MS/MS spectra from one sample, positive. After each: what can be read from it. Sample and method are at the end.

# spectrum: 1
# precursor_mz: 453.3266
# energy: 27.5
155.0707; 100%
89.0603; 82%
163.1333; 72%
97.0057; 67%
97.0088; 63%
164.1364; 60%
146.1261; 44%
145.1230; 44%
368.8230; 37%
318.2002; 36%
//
The ion is C22H46NO8+. The selected precursor is its M+1 isotope peak. Eluted at 34.1 min.

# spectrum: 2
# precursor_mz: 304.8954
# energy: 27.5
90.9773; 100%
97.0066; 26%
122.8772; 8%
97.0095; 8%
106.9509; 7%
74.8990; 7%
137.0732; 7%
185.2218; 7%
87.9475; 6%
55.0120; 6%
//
Likely inorganic or metal-containing ion. A better scan would help confirm this. Eluted at 34.0 min.

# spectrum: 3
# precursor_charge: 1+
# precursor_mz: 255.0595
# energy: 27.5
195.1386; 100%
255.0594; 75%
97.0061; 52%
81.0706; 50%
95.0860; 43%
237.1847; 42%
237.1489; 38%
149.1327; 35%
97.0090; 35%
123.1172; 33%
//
No formula scored well. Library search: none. The spectrum may be mixed. Eluted at 34.0 min.

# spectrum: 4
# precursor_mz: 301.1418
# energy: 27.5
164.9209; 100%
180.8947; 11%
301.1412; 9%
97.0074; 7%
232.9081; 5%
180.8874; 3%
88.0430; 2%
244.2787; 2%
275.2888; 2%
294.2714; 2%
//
The ion is C16H22NaO4+. Another ion of the same compound would help confirm this. Much of the strong signal is not assigned to this ion. The spectrum may be mixed. Eluted at 34.0 min.

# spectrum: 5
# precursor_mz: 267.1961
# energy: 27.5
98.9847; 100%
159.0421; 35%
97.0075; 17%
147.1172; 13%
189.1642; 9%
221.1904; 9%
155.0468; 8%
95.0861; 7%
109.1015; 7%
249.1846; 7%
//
C16H27O3+; most likely C16H26O3 as [M+H]+. No structure assigned. Much of the strong signal is not assigned to this ion. The spectrum may be mixed. Eluted at 34.0 min.

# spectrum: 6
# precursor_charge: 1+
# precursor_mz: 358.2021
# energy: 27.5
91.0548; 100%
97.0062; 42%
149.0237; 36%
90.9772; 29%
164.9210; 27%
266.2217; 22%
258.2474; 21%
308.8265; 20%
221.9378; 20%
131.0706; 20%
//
Tentative composition C21H28NO4+. Much of the strong signal is not assigned to this ion. Eluted at 34.0 min.

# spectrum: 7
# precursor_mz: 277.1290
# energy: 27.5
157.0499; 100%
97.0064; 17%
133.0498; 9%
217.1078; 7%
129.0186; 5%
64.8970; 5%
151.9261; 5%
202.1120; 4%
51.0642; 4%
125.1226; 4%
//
Likely Triethyl citrate, CCOC(=O)CC(O)(CC(=O)OCC)C(=O)OCC (C12H20O7, [M+H]+). Eluted at 34.1 min.
Assigned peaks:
  129.0186 C5H5O4+
  133.0498 C5H9O4+
  157.0499 C7H9O4+
  217.1078 C10H17O5+
Ranked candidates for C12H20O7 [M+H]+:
  Triethyl citrate, CCOC(=O)CC(O)(CC(=O)OCC)C(=O)OCC: 0.84
  not listed: 0.16

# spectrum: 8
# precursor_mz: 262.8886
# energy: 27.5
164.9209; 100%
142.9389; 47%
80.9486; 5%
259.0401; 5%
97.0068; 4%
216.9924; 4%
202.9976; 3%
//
Likely inorganic or metal-containing ion. Eluted at 34.0 min.

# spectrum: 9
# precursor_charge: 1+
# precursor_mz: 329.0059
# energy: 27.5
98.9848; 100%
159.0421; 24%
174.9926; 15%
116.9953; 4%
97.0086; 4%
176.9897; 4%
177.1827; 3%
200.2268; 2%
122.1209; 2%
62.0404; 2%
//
Tentative composition C9H19Cl3O4P+. The selected precursor is its M+2 isotope peak. Eluted at 34.0 min.

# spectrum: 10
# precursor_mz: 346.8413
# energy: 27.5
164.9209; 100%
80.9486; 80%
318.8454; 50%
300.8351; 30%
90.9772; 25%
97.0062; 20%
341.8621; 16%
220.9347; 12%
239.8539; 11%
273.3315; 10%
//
Likely inorganic or metal-containing ion. Eluted at 33.9 min.

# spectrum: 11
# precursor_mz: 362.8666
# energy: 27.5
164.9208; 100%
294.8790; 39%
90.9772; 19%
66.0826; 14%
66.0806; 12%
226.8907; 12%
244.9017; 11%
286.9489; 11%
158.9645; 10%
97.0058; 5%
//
Likely inorganic or metal-containing ion. Eluted at 34.0 min.

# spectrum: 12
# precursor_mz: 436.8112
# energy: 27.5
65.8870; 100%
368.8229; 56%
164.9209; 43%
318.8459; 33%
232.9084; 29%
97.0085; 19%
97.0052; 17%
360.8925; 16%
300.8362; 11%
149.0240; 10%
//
Likely inorganic or metal-containing ion. A better scan would help confirm this. The spectrum may be mixed. Eluted at 34.0 min.

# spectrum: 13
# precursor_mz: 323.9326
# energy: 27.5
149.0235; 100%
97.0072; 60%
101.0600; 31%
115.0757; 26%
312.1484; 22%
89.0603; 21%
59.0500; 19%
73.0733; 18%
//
By mass alone: 89.0603 C4H9O2+, 59.0500 C3H7O+. Possible markers: 89.0603 (polyethylene glycol unit). No formula scored well. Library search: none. The spectrum may be mixed. Eluted at 34.0 min.

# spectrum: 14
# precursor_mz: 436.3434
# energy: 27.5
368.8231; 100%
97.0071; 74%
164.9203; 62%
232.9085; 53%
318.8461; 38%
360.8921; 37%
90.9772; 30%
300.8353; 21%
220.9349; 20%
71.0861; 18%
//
Tentative composition C26H46NO4+. The call may need more than this one scan. Much of the strong signal is not assigned to this ion. The spectrum may be mixed. Eluted at 33.9 min.

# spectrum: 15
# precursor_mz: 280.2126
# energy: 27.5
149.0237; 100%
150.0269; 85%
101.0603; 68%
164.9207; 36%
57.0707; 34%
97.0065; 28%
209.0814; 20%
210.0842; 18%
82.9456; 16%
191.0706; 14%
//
Tentative composition C13H30NO5+. The spectrum may be mixed. Eluted at 34.1 min.

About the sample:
Species: Homo sapiens
Instrument: Thermo Q Exactive Orbitrap
Preparation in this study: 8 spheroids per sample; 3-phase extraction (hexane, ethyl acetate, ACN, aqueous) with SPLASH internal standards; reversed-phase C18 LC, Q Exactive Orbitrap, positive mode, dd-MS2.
Run details: strain: TERT-hWA; material: Adipocyte spheroids; time: day 12; treatment: adipogenic differentiation cocktail; method: hexane phase; reversed phase C18; positive mode; extract: hexane phase
Title: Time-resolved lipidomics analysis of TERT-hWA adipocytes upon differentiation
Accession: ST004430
